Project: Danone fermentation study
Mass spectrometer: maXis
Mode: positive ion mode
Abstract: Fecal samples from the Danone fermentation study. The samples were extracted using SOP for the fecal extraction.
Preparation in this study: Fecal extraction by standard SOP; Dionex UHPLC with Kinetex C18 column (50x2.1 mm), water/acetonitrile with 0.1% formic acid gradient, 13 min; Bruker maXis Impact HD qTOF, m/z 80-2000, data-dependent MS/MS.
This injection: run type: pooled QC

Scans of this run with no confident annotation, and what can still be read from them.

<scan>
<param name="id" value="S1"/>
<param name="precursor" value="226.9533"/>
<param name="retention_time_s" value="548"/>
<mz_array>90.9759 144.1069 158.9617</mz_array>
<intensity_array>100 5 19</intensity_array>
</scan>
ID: Probably not a sample metabolite as such: salt cluster ion, C3HO4F3Na3+. (p = 0.97)

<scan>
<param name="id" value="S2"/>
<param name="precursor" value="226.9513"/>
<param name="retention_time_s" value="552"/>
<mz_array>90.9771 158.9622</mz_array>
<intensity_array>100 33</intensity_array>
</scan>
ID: Probably not a sample metabolite as such: salt cluster ion, C3HO4F3Na3+. (p = 0.97)

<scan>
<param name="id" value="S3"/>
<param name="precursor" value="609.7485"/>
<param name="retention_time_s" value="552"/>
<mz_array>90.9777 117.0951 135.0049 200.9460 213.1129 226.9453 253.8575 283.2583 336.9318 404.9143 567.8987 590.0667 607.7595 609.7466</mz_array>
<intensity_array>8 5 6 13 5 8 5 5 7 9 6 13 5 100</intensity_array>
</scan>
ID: Likely inorganic or metal-containing ion. (p = 0.65)

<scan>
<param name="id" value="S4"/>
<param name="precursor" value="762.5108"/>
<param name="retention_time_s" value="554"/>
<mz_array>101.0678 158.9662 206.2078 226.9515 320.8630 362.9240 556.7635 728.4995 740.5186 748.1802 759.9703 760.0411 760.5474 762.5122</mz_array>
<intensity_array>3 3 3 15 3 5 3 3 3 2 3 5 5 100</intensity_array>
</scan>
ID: No confident match or formula.

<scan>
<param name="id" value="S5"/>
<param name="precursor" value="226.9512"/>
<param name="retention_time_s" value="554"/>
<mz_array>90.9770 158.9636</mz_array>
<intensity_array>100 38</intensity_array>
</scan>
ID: Likely inorganic or metal-containing ion. (p = 0.80)

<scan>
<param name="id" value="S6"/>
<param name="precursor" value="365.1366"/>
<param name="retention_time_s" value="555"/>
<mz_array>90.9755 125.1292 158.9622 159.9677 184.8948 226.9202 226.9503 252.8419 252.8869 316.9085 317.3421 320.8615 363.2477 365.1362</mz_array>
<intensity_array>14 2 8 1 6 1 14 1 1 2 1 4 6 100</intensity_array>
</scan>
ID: Best ion formula, uncertain: C22H21O5+. May be an in-source fragment.

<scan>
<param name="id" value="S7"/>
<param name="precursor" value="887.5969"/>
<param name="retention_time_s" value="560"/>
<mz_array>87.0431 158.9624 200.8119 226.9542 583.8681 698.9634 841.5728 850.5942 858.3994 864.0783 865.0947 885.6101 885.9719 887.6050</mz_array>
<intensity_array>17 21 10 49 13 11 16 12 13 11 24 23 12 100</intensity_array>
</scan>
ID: By mass alone: 87.0431 C4H7O2+.

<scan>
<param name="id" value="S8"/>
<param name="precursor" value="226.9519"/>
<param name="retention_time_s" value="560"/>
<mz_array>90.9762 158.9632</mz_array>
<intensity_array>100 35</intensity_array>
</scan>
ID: Probably not a sample metabolite as such: salt cluster ion, C3HO4F3Na3+. (p = 0.97)
